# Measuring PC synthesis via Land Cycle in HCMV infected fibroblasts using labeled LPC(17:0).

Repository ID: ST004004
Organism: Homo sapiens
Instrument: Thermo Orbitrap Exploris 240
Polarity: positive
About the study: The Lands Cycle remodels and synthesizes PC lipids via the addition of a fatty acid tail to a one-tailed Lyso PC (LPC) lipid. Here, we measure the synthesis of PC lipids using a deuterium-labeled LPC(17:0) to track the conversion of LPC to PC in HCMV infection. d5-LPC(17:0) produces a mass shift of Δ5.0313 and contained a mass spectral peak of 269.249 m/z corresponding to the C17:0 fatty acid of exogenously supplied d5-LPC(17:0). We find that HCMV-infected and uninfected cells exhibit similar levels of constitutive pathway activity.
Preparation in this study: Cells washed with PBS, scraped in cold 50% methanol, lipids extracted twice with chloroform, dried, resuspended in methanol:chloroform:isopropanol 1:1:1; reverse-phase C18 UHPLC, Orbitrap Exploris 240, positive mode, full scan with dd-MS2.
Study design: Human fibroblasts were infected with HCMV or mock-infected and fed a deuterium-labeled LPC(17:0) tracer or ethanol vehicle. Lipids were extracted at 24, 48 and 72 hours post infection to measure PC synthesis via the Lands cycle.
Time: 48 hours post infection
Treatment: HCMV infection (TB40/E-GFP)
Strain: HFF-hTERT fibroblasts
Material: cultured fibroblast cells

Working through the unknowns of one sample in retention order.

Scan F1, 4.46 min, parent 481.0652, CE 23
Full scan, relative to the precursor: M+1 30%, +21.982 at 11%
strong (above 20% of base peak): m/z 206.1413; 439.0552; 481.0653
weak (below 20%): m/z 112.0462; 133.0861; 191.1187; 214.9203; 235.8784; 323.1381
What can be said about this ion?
Mass differences fit C2H2O to 439.0552.

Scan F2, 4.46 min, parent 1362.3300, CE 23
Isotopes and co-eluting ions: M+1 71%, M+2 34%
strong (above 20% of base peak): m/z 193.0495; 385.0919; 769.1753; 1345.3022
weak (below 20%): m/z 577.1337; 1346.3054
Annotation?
[M+NH4]+ of C70H56O28; a weak lead is O=C1OCCOC(=O)c2ccc(cc2)C(=O)OCCOC(=O)c2ccc(cc2)C(=O)OCCOC(=O)c2ccc(cc2)C(=O)OCCOC(=O)c2ccc(cc2)C(=O)OCCOC(=O)c2ccc(cc2)C(=O)OCCOC(=O)c2ccc(cc2)C(=O)OCCOC(=O)c2ccc1cc2 or something close to it. Estimated probability 0.51.
Fragment ions: 193.0495 C10H9O4+; 385.0919 C20H17O8+; 1345.3022 C70H57O28+ loss of NH3
Candidates for C70H56O28 [M+NH4]+, with the chance of each: O=C1OCCOC(=O)c2ccc(cc2)C(=O)OCCOC(=O)c2ccc(cc2)C(=O)OCCOC(=O)c2ccc(cc2)C(=O)OCCOC(=O)c2ccc(cc2)C(=O)OCCOC(=O)c2ccc(cc2)C(=O)OCCOC(=O)c2ccc(cc2)C(=O)OCCOC(=O)c2ccc1cc2: 18%; none of these: 82%

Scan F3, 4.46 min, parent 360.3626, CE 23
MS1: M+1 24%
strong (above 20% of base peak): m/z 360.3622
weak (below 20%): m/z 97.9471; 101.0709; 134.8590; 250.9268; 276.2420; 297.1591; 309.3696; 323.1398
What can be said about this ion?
Ion formula probably C25H46N+. This scan alone may not settle the call.

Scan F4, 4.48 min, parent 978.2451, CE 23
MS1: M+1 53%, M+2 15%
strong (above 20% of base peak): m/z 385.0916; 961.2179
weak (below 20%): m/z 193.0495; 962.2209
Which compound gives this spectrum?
[M+NH4]+ of C50H40O20, probably O=C1OCCOC(=O)c2ccc(cc2)C(=O)OCCOC(=O)c2ccc(cc2)C(=O)OCCOC(=O)c2ccc(cc2)C(=O)OCCOC(=O)c2ccc(cc2)C(=O)OCCOC(=O)c2ccc1cc2. Estimated probability 0.80.
Fragment ions: 193.0495 C10H9O4+; 385.0916 C20H17O8+; 961.2179 C50H41O20+ loss of NH3
Candidates for C50H40O20 [M+NH4]+, with the chance of each: O=C1OCCOC(=O)c2ccc(cc2)C(=O)OCCOC(=O)c2ccc(cc2)C(=O)OCCOC(=O)c2ccc(cc2)C(=O)OCCOC(=O)c2ccc(cc2)C(=O)OCCOC(=O)c2ccc1cc2: 80%; none of these: 20%

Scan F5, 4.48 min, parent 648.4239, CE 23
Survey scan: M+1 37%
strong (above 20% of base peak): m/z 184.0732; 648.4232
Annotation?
Likely formula C33H64NO10P ([M+H-H2O]+, ion C33H63NO9P+). Class: Glycerophospholipids. Estimated probability 0.81.
Fragment ions: 184.0732 C5H15NO4P+; 648.4232 C33H63NO9P+ (precursor)

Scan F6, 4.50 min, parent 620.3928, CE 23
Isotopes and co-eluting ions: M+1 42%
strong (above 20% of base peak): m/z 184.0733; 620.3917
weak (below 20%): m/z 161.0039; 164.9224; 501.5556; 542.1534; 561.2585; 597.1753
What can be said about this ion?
Ion formula probably C31H59NO9P+.
Fragment ions: 184.0733 C5H15NO4P+; 620.3917 C31H59NO9P+ (precursor)

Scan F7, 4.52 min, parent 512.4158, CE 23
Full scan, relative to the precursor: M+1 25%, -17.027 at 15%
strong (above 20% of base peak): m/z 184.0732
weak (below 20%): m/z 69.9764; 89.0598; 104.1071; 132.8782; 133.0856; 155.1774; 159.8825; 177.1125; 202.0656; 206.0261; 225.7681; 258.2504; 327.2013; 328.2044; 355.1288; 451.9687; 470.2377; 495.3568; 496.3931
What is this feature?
No confident match or formula.

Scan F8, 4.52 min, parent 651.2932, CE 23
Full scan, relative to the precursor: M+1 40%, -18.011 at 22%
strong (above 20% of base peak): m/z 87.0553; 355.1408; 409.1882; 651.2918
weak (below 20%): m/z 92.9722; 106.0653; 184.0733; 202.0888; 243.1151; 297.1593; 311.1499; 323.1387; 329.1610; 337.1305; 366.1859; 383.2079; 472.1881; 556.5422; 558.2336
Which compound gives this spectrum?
Unassigned.
